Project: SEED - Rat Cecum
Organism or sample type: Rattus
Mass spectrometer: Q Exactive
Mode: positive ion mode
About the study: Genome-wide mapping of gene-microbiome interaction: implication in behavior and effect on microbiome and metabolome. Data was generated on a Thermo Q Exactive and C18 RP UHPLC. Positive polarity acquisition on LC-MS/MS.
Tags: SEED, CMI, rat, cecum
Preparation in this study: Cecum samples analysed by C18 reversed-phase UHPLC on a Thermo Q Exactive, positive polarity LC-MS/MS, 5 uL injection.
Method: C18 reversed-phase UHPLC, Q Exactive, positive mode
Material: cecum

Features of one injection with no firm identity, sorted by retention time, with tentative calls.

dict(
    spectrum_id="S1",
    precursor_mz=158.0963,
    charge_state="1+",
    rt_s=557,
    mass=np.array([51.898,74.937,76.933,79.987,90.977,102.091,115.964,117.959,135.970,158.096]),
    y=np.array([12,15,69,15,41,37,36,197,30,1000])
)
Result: Reads as inorganic or metal-containing ion. This scan alone may not settle the call.

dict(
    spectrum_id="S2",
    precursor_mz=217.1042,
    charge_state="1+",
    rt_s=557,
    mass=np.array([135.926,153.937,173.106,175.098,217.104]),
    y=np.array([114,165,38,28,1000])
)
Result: Reads as inorganic or metal-containing ion. This scan alone may not settle the call.

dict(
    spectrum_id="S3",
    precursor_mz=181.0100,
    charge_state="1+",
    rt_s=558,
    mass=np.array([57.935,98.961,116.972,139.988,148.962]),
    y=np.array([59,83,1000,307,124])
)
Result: Reads as inorganic or metal-containing ion.

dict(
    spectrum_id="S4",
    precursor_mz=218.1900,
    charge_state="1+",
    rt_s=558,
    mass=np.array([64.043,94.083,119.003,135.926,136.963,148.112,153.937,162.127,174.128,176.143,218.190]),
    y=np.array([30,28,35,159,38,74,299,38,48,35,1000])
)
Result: Best ion formula, uncertain: C15H24N+.

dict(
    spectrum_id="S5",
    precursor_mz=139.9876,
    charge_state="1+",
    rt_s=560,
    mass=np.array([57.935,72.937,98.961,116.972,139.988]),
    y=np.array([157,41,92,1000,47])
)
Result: Reads as inorganic or metal-containing ion. This scan alone may not settle the call.

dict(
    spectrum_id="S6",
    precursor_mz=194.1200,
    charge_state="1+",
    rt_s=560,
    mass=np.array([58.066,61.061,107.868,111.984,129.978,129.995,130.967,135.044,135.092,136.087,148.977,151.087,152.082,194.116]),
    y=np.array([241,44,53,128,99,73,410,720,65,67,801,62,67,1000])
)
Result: Likely formula C11H15NO2 ([M+H]+, ion C11H16NO2+).

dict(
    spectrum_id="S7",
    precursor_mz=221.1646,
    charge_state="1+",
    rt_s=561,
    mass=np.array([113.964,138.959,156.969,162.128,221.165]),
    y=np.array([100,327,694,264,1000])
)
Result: The ion is C13H21N2O+. This scan alone may not settle the call.

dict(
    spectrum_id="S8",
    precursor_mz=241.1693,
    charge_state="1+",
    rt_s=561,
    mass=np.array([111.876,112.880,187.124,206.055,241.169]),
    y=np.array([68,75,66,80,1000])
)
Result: Best ion formula, uncertain: C16H21N2+.

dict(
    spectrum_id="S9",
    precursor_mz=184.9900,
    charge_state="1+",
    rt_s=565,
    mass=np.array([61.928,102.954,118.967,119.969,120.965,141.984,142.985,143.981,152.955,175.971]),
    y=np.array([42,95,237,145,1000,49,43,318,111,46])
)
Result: Reads as inorganic or metal-containing ion.

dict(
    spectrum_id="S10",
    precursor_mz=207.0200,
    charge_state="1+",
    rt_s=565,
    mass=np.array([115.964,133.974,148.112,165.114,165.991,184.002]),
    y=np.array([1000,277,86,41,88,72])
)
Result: Reads as inorganic or metal-containing ion. This scan alone may not settle the call.

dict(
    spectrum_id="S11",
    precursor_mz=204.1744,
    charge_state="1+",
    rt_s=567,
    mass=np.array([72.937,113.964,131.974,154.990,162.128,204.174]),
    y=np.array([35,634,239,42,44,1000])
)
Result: Best ion formula, uncertain: C14H22N+. This scan alone may not settle the call.

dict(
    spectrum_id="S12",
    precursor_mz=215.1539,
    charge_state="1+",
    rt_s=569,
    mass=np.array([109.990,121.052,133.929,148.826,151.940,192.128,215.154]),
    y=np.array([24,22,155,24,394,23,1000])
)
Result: Best ion formula, uncertain: C14H19N2+. Another ion of the same compound would help confirm this.

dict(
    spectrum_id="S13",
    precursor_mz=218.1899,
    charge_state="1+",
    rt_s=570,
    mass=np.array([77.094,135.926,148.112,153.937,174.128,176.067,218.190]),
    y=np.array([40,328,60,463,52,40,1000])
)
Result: Best ion formula, uncertain: C15H24N+. This scan alone may not settle the call.

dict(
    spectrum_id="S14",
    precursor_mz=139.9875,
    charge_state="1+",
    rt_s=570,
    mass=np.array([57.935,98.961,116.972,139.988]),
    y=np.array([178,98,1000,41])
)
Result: Reads as inorganic or metal-containing ion.

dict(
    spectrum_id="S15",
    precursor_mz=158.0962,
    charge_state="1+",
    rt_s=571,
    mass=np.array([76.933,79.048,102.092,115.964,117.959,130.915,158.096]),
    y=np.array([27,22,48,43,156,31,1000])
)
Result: Reads as inorganic or metal-containing ion. This scan alone may not settle the call.

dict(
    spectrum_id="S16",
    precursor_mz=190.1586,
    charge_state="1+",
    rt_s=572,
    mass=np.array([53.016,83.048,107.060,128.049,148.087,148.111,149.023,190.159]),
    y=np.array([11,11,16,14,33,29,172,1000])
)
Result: Best ion formula, uncertain: C13H20N+. This scan alone may not settle the call.

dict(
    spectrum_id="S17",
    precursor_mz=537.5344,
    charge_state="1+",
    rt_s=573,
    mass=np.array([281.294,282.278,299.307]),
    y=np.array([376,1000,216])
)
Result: [M+H]+ of C34H68N2O2; a weak lead is N-[2-(hexadecanoylamino)ethyl]hexadecanamide, CCCCCCCCCCCCCCCC(=O)NCCNC(=O)CCCCCCCCCCCCCCC or something close to it. Likely class: Fatty Acyls.
Ranked candidates for C34H68N2O2 [M+H]+: N-[2-(hexadecanoylamino)ethyl]hexadecanamide, CCCCCCCCCCCCCCCC(=O)NCCNC(=O)CCCCCCCCCCCCCCC (68%) | none of these (32%)
Assigned peaks: 281.294 = C18H37N2+ | 282.278 = C18H36NO+

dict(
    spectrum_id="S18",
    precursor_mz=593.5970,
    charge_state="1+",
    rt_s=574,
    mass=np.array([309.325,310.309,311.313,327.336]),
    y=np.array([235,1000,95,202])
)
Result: Likely CCCCCCCCCCCCCCCCCC(=O)NCCNC(=O)CCCCCCCCCCCCCCCCC or a close isomer (C38H76N2O2, [M+H]+). Likely class: Fatty Acyls.
Ranked candidates for C38H76N2O2 [M+H]+: CCCCCCCCCCCCCCCCCC(=O)NCCNC(=O)CCCCCCCCCCCCCCCCC (75%) | none of these (25%)
Assigned peaks: 309.325 = C20H41N2+ | 310.309 = C20H40NO+ | 327.336 = C20H43N2O+

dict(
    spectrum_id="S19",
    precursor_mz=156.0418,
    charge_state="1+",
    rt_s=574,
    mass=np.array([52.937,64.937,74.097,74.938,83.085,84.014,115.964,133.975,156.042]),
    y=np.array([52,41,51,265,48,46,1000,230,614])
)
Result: Reads as inorganic or metal-containing ion. This scan alone may not settle the call.
